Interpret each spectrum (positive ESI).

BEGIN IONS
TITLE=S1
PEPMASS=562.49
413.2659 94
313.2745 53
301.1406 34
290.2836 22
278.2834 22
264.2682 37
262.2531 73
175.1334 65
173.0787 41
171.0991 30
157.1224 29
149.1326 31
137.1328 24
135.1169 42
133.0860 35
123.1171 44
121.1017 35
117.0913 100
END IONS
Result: Fragments with one fitting formula: 149.1326 C11H17+, 137.1328 C10H17+, 135.1169 C10H15+, 123.1171 C9H15+, 121.1017 C9H13+, 117.0913 C6H13O2+. No confident formula. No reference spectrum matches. RT = 58.6 min

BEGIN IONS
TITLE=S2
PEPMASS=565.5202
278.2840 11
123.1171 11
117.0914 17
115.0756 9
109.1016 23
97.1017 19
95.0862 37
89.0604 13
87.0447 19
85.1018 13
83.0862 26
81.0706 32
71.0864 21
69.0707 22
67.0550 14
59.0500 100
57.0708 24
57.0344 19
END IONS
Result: Fragments with one fitting formula: 123.1171 C9H15+, 117.0914 C6H13O2+, 115.0756 C6H11O2+, 109.1016 C8H13+, 97.1017 C7H13+, 95.0862 C7H11+, 89.0604 C4H9O2+, 87.0447 C4H7O2+, 85.1018 C6H13+, 83.0862 C6H11+, 81.0706 C6H9+, 71.0864 C5H11+, 69.0707 C5H9+, 67.0550 C5H7+, 59.0500 C3H7O+. No confident formula. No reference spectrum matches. RT = 58.6 min

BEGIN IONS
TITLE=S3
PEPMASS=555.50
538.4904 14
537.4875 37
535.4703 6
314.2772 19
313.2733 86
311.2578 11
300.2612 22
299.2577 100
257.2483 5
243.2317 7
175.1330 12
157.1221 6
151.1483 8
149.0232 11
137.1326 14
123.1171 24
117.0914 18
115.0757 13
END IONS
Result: Fragments with one fitting formula: 151.1483 C11H19+, 137.1326 C10H17+, 123.1171 C9H15+, 117.0914 C6H13O2+, 115.0757 C6H11O2+. No confident formula. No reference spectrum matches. RT = 58.6 min

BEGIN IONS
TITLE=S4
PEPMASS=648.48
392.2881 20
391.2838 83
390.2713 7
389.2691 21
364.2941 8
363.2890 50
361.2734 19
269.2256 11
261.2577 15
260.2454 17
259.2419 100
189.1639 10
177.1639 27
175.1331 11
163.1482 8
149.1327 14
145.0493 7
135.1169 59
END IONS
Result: Fragments with one fitting formula: 163.1482 C12H19+, 149.1327 C11H17+, 135.1169 C10H15+. No confident formula. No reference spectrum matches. RT = 58.6 min

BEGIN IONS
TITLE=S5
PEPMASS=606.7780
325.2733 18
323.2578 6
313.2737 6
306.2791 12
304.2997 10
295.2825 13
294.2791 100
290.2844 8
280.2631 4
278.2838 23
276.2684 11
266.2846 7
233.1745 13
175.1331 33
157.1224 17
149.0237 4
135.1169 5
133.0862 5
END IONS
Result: Fragments with one fitting formula: 135.1169 C10H15+. No confident formula. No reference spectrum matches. RT = 58.6 min

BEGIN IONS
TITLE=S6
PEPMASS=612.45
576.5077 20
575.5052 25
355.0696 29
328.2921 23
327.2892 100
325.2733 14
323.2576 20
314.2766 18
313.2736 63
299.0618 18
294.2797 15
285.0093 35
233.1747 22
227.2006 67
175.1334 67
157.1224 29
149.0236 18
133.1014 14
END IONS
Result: No confident formula. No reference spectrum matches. RT = 58.6 min

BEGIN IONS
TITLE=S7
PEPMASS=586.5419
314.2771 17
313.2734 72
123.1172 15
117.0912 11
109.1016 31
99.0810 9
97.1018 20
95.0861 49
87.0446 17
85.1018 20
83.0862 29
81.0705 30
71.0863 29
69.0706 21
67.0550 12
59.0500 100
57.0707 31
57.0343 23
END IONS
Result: Fragments with one fitting formula: 123.1172 C9H15+, 117.0912 C6H13O2+, 109.1016 C8H13+, 99.0810 C6H11O+, 97.1018 C7H13+, 95.0861 C7H11+, 87.0446 C4H7O2+, 85.1018 C6H13+, 83.0862 C6H11+, 81.0705 C6H9+, 71.0863 C5H11+, 69.0706 C5H9+, 67.0550 C5H7+, 59.0500 C3H7O+, 57.0343 C3H5O+. No confident formula. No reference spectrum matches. RT = 58.6 min

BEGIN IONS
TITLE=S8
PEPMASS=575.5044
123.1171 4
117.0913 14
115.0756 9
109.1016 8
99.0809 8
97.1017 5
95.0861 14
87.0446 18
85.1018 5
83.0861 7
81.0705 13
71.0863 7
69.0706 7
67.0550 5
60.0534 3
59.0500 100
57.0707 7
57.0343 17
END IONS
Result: Fragments with one fitting formula: 117.0913 C6H13O2+, 115.0756 C6H11O2+, 109.1016 C8H13+, 99.0809 C6H11O+, 95.0861 C7H11+, 87.0446 C4H7O2+, 83.0861 C6H11+, 81.0705 C6H9+, 71.0863 C5H11+, 69.0706 C5H9+, 67.0550 C5H7+, 59.0500 C3H7O+, 57.0343 C3H5O+. No confident formula. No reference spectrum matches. RT = 58.6 min

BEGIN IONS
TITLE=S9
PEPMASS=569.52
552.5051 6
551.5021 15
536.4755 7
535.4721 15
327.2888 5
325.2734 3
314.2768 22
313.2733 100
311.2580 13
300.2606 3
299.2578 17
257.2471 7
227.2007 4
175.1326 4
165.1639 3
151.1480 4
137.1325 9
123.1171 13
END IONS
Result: Fragments with one fitting formula: 137.1325 C10H17+, 123.1171 C9H15+. No confident formula. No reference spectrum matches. RT = 58.7 min

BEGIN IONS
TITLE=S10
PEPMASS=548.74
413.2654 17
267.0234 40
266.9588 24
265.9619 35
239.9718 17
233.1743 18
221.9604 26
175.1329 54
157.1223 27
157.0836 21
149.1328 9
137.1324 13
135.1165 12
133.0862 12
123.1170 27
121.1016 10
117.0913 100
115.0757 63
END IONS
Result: Fragments with one fitting formula: 149.1328 C11H17+, 123.1170 C9H15+, 121.1016 C9H13+, 117.0913 C6H13O2+, 115.0757 C6H11O2+. No confident formula. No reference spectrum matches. RT = 58.7 min

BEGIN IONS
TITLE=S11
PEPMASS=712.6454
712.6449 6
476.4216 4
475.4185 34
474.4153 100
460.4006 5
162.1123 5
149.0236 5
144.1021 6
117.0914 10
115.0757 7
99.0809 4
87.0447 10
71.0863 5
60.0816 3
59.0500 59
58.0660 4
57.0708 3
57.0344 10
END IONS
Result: Fragments with one fitting formula: 117.0914 C6H13O2+, 115.0757 C6H11O2+, 87.0447 C4H7O2+, 59.0500 C3H7O+. No confident formula. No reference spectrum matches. RT = 58.7 min

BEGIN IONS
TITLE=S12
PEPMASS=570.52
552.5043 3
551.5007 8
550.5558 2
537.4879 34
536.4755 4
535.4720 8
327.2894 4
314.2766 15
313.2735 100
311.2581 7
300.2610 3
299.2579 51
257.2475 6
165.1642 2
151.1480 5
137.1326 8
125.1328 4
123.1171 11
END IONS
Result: Fragments with one fitting formula: 137.1326 C10H17+, 123.1171 C9H15+. No confident formula. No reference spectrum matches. RT = 58.7 min

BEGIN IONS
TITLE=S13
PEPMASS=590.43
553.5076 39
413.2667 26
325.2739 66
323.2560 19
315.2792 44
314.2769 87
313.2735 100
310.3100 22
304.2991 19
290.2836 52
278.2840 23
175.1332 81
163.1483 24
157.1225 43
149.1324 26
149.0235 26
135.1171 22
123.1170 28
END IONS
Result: Fragments with one fitting formula: 163.1483 C12H19+, 135.1171 C10H15+, 123.1170 C9H15+. No confident formula. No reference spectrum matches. RT = 58.7 min

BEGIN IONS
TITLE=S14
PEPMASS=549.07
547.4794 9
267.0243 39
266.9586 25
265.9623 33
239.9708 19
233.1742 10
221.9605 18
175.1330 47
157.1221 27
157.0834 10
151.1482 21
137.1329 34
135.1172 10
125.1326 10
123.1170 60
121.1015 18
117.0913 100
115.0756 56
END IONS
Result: Fragments with one fitting formula: 151.1482 C11H19+, 137.1329 C10H17+, 135.1172 C10H15+, 125.1326 C9H17+, 123.1170 C9H15+, 121.1015 C9H13+, 117.0913 C6H13O2+, 115.0756 C6H11O2+. No confident formula. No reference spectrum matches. RT = 58.7 min

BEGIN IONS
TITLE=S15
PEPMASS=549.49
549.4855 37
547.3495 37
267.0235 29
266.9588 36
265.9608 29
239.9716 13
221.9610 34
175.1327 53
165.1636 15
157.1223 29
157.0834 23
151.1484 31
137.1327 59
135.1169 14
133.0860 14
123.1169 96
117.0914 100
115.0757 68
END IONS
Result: Fragments with one fitting formula: 151.1484 C11H19+, 137.1327 C10H17+, 135.1169 C10H15+, 123.1169 C9H15+, 117.0914 C6H13O2+, 115.0757 C6H11O2+. No confident formula. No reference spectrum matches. RT = 58.7 min

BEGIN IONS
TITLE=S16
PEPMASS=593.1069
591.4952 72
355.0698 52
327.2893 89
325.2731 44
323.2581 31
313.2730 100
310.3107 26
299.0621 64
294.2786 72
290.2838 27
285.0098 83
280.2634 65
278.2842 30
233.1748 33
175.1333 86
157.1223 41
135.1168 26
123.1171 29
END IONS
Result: Fragments with one fitting formula: 135.1168 C10H15+, 123.1171 C9H15+. No confident formula. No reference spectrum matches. RT = 58.7 min

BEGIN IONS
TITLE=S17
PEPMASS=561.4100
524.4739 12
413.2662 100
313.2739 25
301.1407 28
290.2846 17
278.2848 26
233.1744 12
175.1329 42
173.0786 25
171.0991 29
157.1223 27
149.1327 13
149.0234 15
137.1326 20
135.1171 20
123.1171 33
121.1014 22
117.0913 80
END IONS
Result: Fragments with one fitting formula: 149.1327 C11H17+, 137.1326 C10H17+, 135.1171 C10H15+, 123.1171 C9H15+, 121.1014 C9H13+, 117.0913 C6H13O2+. No confident formula. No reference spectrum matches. RT = 58.7 min

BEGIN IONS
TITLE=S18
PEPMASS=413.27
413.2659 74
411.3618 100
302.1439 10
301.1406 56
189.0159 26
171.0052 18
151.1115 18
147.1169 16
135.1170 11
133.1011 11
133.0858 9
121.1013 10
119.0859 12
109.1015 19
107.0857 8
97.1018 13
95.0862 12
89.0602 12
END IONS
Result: Fragments with one fitting formula: 147.1169 C11H15+, 135.1170 C10H15+, 121.1013 C9H13+, 119.0859 C9H11+, 109.1015 C8H13+, 107.0857 C8H11+, 97.1018 C7H13+, 95.0862 C7H11+, 89.0602 C4H9O2+. No confident formula. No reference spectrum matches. RT = 58.7 min

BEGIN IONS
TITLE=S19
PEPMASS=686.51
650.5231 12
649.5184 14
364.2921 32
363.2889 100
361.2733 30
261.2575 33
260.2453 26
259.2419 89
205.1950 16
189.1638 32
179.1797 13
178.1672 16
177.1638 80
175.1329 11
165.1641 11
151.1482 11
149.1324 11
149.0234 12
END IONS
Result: Fragments with one fitting formula: 165.1641 C12H21+. No confident formula. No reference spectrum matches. RT = 58.7 min

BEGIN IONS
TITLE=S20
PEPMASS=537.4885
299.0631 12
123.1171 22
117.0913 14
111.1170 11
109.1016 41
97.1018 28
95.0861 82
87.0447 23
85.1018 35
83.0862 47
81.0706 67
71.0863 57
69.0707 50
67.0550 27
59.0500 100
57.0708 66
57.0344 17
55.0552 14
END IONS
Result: Fragments with one fitting formula: 123.1171 C9H15+, 117.0913 C6H13O2+, 111.1170 C8H15+, 109.1016 C8H13+, 97.1018 C7H13+, 95.0861 C7H11+, 87.0447 C4H7O2+, 85.1018 C6H13+, 83.0862 C6H11+, 81.0706 C6H9+, 71.0863 C5H11+, 69.0707 C5H9+, 67.0550 C5H7+, 59.0500 C3H7O+. No confident formula. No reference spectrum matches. RT = 58.7 min

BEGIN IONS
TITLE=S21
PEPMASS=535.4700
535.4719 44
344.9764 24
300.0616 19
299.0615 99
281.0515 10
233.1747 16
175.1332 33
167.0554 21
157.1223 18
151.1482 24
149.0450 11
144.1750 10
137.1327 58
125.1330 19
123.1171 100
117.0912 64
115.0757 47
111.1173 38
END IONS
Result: Fragments with one fitting formula: 151.1482 C11H19+, 149.0450 C5H9O5+, 144.1750 C9H22N+, 137.1327 C10H17+, 125.1330 C9H17+, 123.1171 C9H15+, 117.0912 C6H13O2+, 115.0757 C6H11O2+, 111.1173 C8H15+. No confident formula. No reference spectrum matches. RT = 58.7 min

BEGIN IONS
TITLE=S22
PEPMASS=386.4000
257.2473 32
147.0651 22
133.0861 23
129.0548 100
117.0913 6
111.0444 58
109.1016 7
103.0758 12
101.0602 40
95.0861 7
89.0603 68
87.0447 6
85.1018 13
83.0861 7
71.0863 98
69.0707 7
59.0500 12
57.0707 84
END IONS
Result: Fragments with one fitting formula: 129.0548 C6H9O3+, 117.0913 C6H13O2+, 111.0444 C6H7O2+, 109.1016 C8H13+, 103.0758 C5H11O2+, 101.0602 C5H9O2+, 95.0861 C7H11+, 89.0603 C4H9O2+, 87.0447 C4H7O2+, 85.1018 C6H13+, 83.0861 C6H11+, 71.0863 C5H11+, 69.0707 C5H9+, 59.0500 C3H7O+. Commonly read as 89.0603 (polyethylene glycol unit), though other structures fit. No confident formula. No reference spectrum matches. RT = 58.7 min

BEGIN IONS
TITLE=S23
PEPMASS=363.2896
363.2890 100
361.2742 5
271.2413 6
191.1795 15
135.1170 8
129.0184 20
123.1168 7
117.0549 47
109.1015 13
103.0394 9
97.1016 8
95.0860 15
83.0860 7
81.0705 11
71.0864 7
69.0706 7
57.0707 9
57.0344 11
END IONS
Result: Fragments with one fitting formula: 135.1170 C10H15+, 123.1168 C9H15+, 117.0549 C5H9O3+, 109.1015 C8H13+, 103.0394 C4H7O3+, 97.1016 C7H13+, 95.0860 C7H11+, 83.0860 C6H11+, 81.0705 C6H9+, 71.0864 C5H11+, 69.0706 C5H9+. No confident formula. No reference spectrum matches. RT = 58.8 min

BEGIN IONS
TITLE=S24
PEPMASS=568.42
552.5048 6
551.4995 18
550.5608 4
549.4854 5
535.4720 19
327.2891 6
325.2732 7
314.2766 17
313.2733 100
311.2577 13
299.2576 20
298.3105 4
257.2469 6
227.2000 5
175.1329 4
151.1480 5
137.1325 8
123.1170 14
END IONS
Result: Fragments with one fitting formula: 137.1325 C10H17+, 123.1170 C9H15+. No confident formula. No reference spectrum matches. RT = 58.8 min

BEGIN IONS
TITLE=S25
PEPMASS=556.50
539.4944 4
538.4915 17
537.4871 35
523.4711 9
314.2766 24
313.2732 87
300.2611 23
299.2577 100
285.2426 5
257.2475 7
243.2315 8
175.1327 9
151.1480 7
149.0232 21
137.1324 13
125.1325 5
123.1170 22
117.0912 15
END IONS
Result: Ion formula probably C34H67O5+. The selected precursor is its M+1 isotope peak. RT = 58.8 min

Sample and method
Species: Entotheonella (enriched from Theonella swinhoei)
Acquired on: Q Exactive
Study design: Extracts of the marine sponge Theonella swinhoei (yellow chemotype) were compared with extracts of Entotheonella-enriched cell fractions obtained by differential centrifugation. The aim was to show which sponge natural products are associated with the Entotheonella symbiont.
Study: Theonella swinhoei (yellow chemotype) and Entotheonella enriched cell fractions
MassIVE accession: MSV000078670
